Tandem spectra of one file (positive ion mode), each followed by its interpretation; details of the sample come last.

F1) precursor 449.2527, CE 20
72.048:3 112.938:3 145.101:3 147.117:8[C11H15+] 178.227:4 201.120:3 238.046:3 245.107:3 255.211:100[C19H27+] 269.176:4 273.111:9 273.147:5 273.222:10[C19H29O+] 279.961:3 301.120:3 368.235:3 397.873:3 403.177:5 409.082:3 431.206:3 431.243:4 433.372:3
Interpretation: Tentative composition C25H37O7+. A better scan would help confirm this. Estimated probability 0.86.

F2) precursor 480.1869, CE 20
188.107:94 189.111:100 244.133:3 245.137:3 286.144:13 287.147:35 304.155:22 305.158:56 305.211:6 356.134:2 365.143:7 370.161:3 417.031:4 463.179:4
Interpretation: The ion is C23H30NO10+. A better scan would help confirm this.

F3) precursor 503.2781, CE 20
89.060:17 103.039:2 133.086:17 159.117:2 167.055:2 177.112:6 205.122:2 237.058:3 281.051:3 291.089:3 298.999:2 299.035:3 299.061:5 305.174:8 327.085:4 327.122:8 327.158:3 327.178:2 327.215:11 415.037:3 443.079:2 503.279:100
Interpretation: Low-mass fragments fit 159.117 C12H15+, 133.086 C6H13O3+, 103.039 C4H7O3+, 89.060 C4H9O2+. Formula: undetermined. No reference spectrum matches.

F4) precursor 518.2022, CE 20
114.066:3 138.152:2 178.226:6 223.115:2 263.106:2 281.117:29[C18H17O3+] 281.226:4[C21H29+] 299.128:100[C18H19O4+] 313.199:2 342.132:6 342.153:4 342.171:4 342.198:8 361.056:4 379.065:4 379.194:4 402.071:8 403.066:8[C19H15O10+] 415.065:3 421.076:4 449.073:2 483.938:2
Interpretation: Tentative composition C26H32NO10+. Estimated probability 0.80.

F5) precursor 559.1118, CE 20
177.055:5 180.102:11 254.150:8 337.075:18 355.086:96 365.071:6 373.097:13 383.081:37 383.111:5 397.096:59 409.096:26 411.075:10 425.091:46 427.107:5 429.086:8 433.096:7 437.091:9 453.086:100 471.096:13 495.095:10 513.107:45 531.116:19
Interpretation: Losses from the precursor: CH2O2 to 513.107, CH2O2 + H2O to 495.095, C6H8O6 to 383.081. Formula: undetermined. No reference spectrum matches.

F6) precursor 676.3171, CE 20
257.191:13[C18H25O+] 264.777:4 275.259:4 285.185:8[C19H25O2+] 303.196:100[C19H27O3+] 321.206:38[C19H29O4+] 355.084:6 355.720:2 397.096:4 425.093:4[C15H21O14+] 430.179:5 458.763:3 496.849:3 500.104:41 589.910:4
Interpretation: Likely formula C31H46O15 ([M+NH4]+, ion C31H50NO15+). A better scan would help confirm this. Estimated probability 0.82.

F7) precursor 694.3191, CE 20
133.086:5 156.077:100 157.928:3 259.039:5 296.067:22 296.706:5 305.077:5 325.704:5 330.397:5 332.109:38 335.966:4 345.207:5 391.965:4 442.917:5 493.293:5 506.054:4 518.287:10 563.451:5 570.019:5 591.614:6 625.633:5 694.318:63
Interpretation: Losses from the precursor: C6H8O6 to 518.287. Low-mass fragments fit 156.077 C6H10N3O2+. Formula: undetermined. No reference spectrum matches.

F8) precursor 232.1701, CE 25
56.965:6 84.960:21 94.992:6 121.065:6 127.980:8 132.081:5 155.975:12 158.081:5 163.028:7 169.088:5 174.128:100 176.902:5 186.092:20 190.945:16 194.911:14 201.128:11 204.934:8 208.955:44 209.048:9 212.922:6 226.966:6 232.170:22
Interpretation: Losses from the precursor: CH5N to 201.128. Low-mass fragments fit 174.128 C12H16N+, 121.065 C8H9O+. Formula: undetermined. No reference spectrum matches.

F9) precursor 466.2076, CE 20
290.175:100[C17H24NO3+] 341.150:5
Interpretation: Tentative composition C23H32NO9+. Estimated probability 0.66.

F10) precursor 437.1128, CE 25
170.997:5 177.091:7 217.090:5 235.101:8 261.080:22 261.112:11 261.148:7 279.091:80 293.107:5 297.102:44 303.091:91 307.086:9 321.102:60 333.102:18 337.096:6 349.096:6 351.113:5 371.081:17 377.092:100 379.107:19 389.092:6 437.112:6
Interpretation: Losses from the precursor: C2H4O2 to 377.092, C6H8O6 to 261.080. Formula candidates: C18H21N4O7S+ (score 0.62, explains 100%). If right, neutral C18H20N4O7S, [M+H]+. Assuming C18H21N4O7S+: peaks explained: 389.092 C17H17N4O5S+, 379.107 C16H19N4O5S+, 377.092 C16H17N4O5S+, 371.081 C17H15N4O4S+, 351.113 C15H19N4O4S+, 349.096 C15H17N4O4S+, 337.096 C14H17N4O4S+, 297.102 C12H17N4O3S+, 261.112 C15H17O4+, 217.090 C10H17O3S+, 177.091 C11H13O2+. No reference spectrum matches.

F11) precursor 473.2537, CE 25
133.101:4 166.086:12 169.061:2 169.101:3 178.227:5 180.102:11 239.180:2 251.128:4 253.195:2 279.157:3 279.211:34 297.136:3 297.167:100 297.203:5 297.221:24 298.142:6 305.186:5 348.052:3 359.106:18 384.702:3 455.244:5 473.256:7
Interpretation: Tentative composition C27H37O7+.

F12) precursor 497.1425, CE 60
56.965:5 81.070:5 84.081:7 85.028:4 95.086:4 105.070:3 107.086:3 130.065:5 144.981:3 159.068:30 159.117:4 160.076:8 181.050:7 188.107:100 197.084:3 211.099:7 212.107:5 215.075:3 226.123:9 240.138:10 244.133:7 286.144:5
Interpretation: Tentative composition C24H26NaO10+. A better scan would help confirm this. Some main peaks are unassigned, so the spectrum may be mixed.

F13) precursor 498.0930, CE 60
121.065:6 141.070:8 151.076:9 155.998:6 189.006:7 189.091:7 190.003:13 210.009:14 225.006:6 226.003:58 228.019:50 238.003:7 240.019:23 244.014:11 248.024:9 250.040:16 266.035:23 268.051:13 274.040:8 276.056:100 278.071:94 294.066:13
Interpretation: Low-mass fragments fit 151.076 C9H11O2+, 141.070 C11H9+, 121.065 C8H9O+. Formula candidates: C17H26NO12P2+ (score 0.28, explains 100%). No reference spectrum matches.

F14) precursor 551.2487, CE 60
71.013:7[C3H3O2+] 73.028:10[C3H5O2+] 85.029:28[C4H5O2+] 91.054:14[C7H7+] 93.070:9[C7H9+] 95.049:7[C6H7O+] 105.070:10[C8H9+] 107.086:10[C8H11+] 113.023:10[C5H5O3+] 114.066:11 123.044:8[C7H7O2+] 129.070:7[C10H9+] 131.085:15[C10H11+] 137.060:7[C8H9O2+] 143.085:6[C11H11+] 145.101:8[C11H13+] 147.044:100[C9H7O2+] 155.086:7[C12H11+] 157.101:7[C12H13+] 161.060:15[C10H9O2+] 178.226:22 185.096:10[C13H13O+]
Interpretation: Tentative composition C28H39O11+. Estimated probability 0.59.

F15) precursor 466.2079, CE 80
55.054:12[C4H7+] 56.965:6 81.070:5[C6H9+] 86.096:7[C5H12N+] 91.054:8[C7H7+] 94.041:9 105.070:4 115.054:5[C9H7+] 122.036:15[C7H6O2+•] 137.060:100[C8H9O2+] 138.092:21[C8H12NO+] 148.039:4[C8H6NO2+] 161.047:4 178.215:6 221.107:5 224.094:6 239.118:11 249.102:7 251.081:4 252.089:6 266.105:7 267.113:9
Interpretation: Likely formula C23H31NO9 ([M+H]+, ion C23H32NO9+). A better scan would help confirm this. Estimated probability 0.92.

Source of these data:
Study organism: Homo sapiens
Project: Recurrent unidentified spectra of human urine (consensus spectra)
